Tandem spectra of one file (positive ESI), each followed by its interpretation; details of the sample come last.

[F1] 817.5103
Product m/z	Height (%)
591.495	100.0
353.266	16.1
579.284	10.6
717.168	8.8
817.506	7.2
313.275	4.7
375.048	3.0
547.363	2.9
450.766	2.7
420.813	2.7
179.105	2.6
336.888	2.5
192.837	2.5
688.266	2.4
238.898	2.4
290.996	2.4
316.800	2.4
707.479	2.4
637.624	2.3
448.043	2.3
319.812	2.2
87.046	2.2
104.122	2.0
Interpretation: Tentatively the lipid SQDG 32:0 (C41H78O12S, [M+Na]+). Estimated probability 0.67. Retention 12.0 min.
Peaks: 817.506 = C41H78NaO12S+ (precursor) | 579.284 = C27H47O11S+ | 353.266 = C19H38NaO4+ | 313.275 = C19H37O3+

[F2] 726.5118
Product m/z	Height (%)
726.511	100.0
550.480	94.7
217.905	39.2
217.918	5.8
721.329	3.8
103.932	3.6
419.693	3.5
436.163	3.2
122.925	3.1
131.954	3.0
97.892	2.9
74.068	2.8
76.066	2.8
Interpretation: Tentative composition C38H73NNaO10+. This scan alone may not settle the call. Retention 12.0 min.

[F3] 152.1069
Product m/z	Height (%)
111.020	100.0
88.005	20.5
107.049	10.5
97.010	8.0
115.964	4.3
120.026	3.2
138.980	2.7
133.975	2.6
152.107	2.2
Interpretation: Tentative composition C9H14NO+. Much of the strong signal is not assigned to this ion. Retention 12.0 min.

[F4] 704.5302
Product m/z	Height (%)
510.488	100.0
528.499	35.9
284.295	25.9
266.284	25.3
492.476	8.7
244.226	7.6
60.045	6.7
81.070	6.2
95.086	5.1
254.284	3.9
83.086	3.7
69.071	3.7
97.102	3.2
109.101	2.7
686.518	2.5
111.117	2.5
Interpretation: Tentatively Alpha-Galactouronosylceramide II, CCCCCCCCCCCCCCCC(O)C(COC1OC(C(=O)O)C(O)C(O)C1O)NC(=O)C(O)CCCCCCCCCCCC or a related isomer (C38H73NO10, [M+H]+). Likely class: Sphingolipids. Estimated probability 0.70. Retention 12.1 min.
Peaks: 528.499 = C32H66NO4+ | 510.488 = C32H64NO3+ | 284.295 = C18H38NO+ | 266.284 = C18H36N+ | 95.086 = C7H11+ | 81.070 = C6H9+ | 60.045 = C2H6NO+
Ranked candidates for C38H73NO10 [M+H]+: Alpha-Galactouronosylceramide II, CCCCCCCCCCCCCCCC(O)C(COC1OC(C(=O)O)C(O)C(O)C1O)NC(=O)C(O)CCCCCCCCCCCC: 70% | other: 30%

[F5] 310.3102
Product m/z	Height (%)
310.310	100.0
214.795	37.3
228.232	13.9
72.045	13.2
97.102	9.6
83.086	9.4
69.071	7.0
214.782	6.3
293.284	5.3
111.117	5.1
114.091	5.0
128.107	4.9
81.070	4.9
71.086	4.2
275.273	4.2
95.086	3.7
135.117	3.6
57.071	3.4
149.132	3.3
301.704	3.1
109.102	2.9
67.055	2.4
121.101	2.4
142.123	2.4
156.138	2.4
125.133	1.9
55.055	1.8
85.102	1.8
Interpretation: Composition C20H40NO+; not identified further. Estimated probability 1.00. Retention 12.1 min.
Peaks: 310.310 = C20H40NO+ (precursor) | 293.284 = C20H37O+ loss of NH3 | 275.273 = C20H35+ loss of H2O + NH3 | 228.232 = C14H30NO+ loss of C6H10 | 156.138 = C9H18NO+ | 149.132 = C11H17+ | 142.123 = C8H16NO+ | 135.117 = C10H15+ | 128.107 = C7H14NO+ | 125.133 = C9H17+ | 121.101 = C9H13+ | 114.091 = C6H12NO+ | 111.117 = C8H15+ | 109.102 = C8H13+ | 97.102 = C7H13+ | 95.086 = C7H11+ | 85.102 = C6H13+ | 83.086 = C6H11+ | 81.070 = C6H9+ | 72.045 = C3H6NO+ | 71.086 = C5H11+ | 69.071 = C5H9+ | 67.055 = C5H7+ | 57.071 = C4H9+ | 55.055 = C4H7+

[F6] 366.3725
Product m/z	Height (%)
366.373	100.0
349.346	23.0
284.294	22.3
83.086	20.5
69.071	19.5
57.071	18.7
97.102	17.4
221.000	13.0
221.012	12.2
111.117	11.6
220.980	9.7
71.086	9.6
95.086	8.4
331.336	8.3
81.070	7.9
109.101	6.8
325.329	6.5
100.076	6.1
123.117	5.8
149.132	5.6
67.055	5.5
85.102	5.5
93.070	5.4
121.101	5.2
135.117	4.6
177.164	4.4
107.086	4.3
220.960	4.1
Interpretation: Composition C24H48NO+; not identified further. Likely class: Fatty Acyls. Estimated probability 1.00. Retention 12.1 min.
Peaks: 366.373 = C24H48NO+ (precursor) | 331.336 = C24H43+ loss of H2O + NH3 | 177.164 = C13H21+ | 149.132 = C11H17+ | 135.117 = C10H15+ | 123.117 = C9H15+ | 121.101 = C9H13+ | 111.117 = C8H15+ | 109.101 = C8H13+ | 107.086 = C8H11+ | 100.076 = C5H10NO+ | 97.102 = C7H13+ | 95.086 = C7H11+ | 93.070 = C7H9+ | 85.102 = C6H13+ | 83.086 = C6H11+ | 81.070 = C6H9+ | 71.086 = C5H11+ | 69.071 = C5H9+ | 67.055 = C5H7+ | 57.071 = C4H9+

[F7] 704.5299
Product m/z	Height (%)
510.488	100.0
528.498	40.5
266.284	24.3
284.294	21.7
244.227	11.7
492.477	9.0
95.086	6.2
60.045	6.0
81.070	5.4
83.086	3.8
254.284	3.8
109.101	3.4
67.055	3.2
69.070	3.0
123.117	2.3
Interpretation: Tentatively Alpha-Galactouronosylceramide II, CCCCCCCCCCCCCCCC(O)C(COC1OC(C(=O)O)C(O)C(O)C1O)NC(=O)C(O)CCCCCCCCCCCC or a related isomer (C38H73NO10, [M+H]+). Likely class: Sphingolipids. Estimated probability 0.70. Retention 12.1 min.
Peaks: 528.498 = C32H66NO4+ | 510.488 = C32H64NO3+ | 492.477 = C32H62NO2+ | 284.294 = C18H38NO+ | 266.284 = C18H36N+ | 244.227 = C14H30NO2+ | 95.086 = C7H11+ | 81.070 = C6H9+ | 60.045 = C2H6NO+
Ranked candidates for C38H73NO10 [M+H]+: Alpha-Galactouronosylceramide II, CCCCCCCCCCCCCCCC(O)C(COC1OC(C(=O)O)C(O)C(O)C1O)NC(=O)C(O)CCCCCCCCCCCC: 70% | other: 30%

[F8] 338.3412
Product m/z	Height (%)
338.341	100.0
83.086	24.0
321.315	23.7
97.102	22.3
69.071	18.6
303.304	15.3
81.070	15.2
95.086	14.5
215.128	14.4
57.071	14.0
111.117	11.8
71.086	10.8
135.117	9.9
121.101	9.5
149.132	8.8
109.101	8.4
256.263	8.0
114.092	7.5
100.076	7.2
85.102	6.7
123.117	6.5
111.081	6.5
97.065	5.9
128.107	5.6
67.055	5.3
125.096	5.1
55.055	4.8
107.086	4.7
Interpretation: Likely formula C22H43NO ([M+H]+, ion C22H44NO+). Likely class: Fatty Acyls. Estimated probability 0.95. Retention 12.2 min.
Peaks: 338.341 = C22H44NO+ (precursor) | 321.315 = C22H41O+ loss of NH3 | 303.304 = C22H39+ loss of H2O + NH3 | 256.263 = C16H34NO+ loss of C6H10 | 149.132 = C11H17+ | 135.117 = C10H15+ | 128.107 = C7H14NO+ | 125.096 = C8H13O+ | 123.117 = C9H15+ | 121.101 = C9H13+ | 114.092 = C6H12NO+ | 111.117 = C8H15+ | 111.081 = C7H11O+ | 109.101 = C8H13+ | 107.086 = C8H11+ | 100.076 = C5H10NO+ | 97.102 = C7H13+ | 97.065 = C6H9O+ | 95.086 = C7H11+ | 85.102 = C6H13+ | 83.086 = C6H11+ | 81.070 = C6H9+ | 71.086 = C5H11+ | 69.071 = C5H9+ | 67.055 = C5H7+ | 57.071 = C4H9+ | 55.055 = C4H7+

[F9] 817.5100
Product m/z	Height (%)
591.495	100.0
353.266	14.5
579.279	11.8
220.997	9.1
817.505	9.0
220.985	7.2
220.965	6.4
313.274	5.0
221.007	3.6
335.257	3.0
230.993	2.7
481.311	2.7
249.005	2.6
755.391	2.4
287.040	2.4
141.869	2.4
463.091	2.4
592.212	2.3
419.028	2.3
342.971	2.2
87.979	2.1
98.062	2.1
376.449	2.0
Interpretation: Tentatively the lipid SQDG 32:0 (C41H78O12S, [M+Na]+). Estimated probability 0.67. Retention 12.2 min.
Peaks: 817.505 = C41H78NaO12S+ (precursor) | 353.266 = C19H38NaO4+ | 313.274 = C19H37O3+ | 220.997 = C3H9O9S+

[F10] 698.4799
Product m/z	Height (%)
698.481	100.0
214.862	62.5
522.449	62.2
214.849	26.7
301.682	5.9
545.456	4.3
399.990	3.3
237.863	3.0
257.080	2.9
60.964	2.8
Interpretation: Composition C36H69NNaO10+; not identified further. Another ion of the same compound would help confirm this. Retention 12.2 min.

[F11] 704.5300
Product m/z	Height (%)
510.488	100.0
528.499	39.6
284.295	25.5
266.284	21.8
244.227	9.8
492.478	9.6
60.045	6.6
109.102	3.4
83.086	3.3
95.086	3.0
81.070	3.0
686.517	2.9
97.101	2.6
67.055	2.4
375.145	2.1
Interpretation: Tentatively Alpha-Galactouronosylceramide II, CCCCCCCCCCCCCCCC(O)C(COC1OC(C(=O)O)C(O)C(O)C1O)NC(=O)C(O)CCCCCCCCCCCC or a related isomer (C38H73NO10, [M+H]+). Likely class: Sphingolipids. Estimated probability 0.69. Retention 12.2 min.
Peaks: 528.499 = C32H66NO4+ | 510.488 = C32H64NO3+ | 492.478 = C32H62NO2+ | 284.295 = C18H38NO+ | 266.284 = C18H36N+ | 244.227 = C14H30NO2+ | 60.045 = C2H6NO+
Ranked candidates for C38H73NO10 [M+H]+: Alpha-Galactouronosylceramide II, CCCCCCCCCCCCCCCC(O)C(COC1OC(C(=O)O)C(O)C(O)C1O)NC(=O)C(O)CCCCCCCCCCCC: 69% | other: 31%

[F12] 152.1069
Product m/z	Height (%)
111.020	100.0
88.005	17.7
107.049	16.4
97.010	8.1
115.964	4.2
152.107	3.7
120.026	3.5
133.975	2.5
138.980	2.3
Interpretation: Tentative composition C9H14NO+. Much of the strong signal is not assigned to this ion. Retention 12.3 min.

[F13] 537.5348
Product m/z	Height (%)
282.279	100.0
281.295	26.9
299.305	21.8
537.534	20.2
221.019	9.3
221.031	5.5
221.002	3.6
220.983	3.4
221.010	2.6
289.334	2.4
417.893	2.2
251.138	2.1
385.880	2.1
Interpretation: [M+H]+ of C34H68N2O2; probably N-[2-(hexadecanoylamino)ethyl]hexadecanamide, CCCCCCCCCCCCCCCC(=O)NCCNC(=O)CCCCCCCCCCCCCCC or a near isomer. Likely class: Fatty Acyls. Estimated probability 0.71. Retention 12.3 min.
Peaks: 537.534 = C34H69N2O2+ (precursor) | 282.279 = C18H36NO+ | 281.295 = C18H37N2+
Ranked candidates for C34H68N2O2 [M+H]+: N-[2-(hexadecanoylamino)ethyl]hexadecanamide, CCCCCCCCCCCCCCCC(=O)NCCNC(=O)CCCCCCCCCCCCCCC: 71% | 2-hexyl-N-[2-(2-hexyldecanoylamino)ethyl]decanamide, CCCCCCCCC(CCCCCC)C(=O)NCCNC(=O)C(CCCCCC)CCCCCCCC: 4% | other: 25%

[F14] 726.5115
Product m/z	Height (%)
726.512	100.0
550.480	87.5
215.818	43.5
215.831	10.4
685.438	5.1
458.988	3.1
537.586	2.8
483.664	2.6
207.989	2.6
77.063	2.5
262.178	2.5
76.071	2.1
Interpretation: Likely formula C38H73NO10 ([M+Na]+, ion C38H73NNaO10+). Likely class: Sphingolipids. This scan alone may not settle the call. Estimated probability 0.78. Retention 12.3 min.
Peaks: 726.512 = C38H73NNaO10+ (precursor) | 550.480 = C32H65NNaO4+
Ranked candidates for C38H73NO10 [M+Na]+: Alpha-Galactouronosylceramide II, CCCCCCCCCCCCCCCC(O)C(COC1OC(C(=O)O)C(O)C(O)C1O)NC(=O)C(O)CCCCCCCCCCCC: 28% | CCCCCCCCCCCCCCC(O)C(O)C(COC1OC(C(=O)O)C(O)C(O)C1O)NC(=O)CCCCCCCCCCCCC (in silico): 5% | other: 67%

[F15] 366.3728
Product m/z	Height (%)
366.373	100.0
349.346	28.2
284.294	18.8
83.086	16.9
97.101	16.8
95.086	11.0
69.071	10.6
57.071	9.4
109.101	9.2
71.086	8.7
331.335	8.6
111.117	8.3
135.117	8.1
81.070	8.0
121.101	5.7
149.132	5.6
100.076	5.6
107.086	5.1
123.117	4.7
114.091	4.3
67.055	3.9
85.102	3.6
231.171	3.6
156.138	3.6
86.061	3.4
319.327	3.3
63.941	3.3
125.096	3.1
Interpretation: Likely formula C24H47NO ([M+H]+, ion C24H48NO+). Likely class: Fatty Acyls. Estimated probability 0.91. Retention 12.3 min.
Peaks: 366.373 = C24H48NO+ (precursor) | 349.346 = C24H45O+ loss of NH3 | 156.138 = C9H18NO+ | 149.132 = C11H17+ | 135.117 = C10H15+ | 125.096 = C8H13O+ | 123.117 = C9H15+ | 121.101 = C9H13+ | 114.091 = C6H12NO+ | 111.117 = C8H15+ | 109.101 = C8H13+ | 107.086 = C8H11+ | 100.076 = C5H10NO+ | 97.101 = C7H13+ | 95.086 = C7H11+ | 86.061 = C4H8NO+ | 85.102 = C6H13+ | 83.086 = C6H11+ | 81.070 = C6H9+ | 71.086 = C5H11+ | 69.071 = C5H9+ | 67.055 = C5H7+ | 57.071 = C4H9+

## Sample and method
Organism listed for the study: Synechococcus and Environmental
MS platform: Q-Exactive HF
Study design: An interlaboratory comparison of dissolved organic matter (DOM) samples analysed by LC-MS/MS in one lab. Samples include environmental and Synechococcus-derived DOM extracts, with dilution or mixing series, plus blanks and a QC mix.
Preparation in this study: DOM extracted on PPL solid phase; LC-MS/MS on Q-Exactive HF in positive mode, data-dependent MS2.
Method: Q-Exactive HF, positive mode, MS2
Study: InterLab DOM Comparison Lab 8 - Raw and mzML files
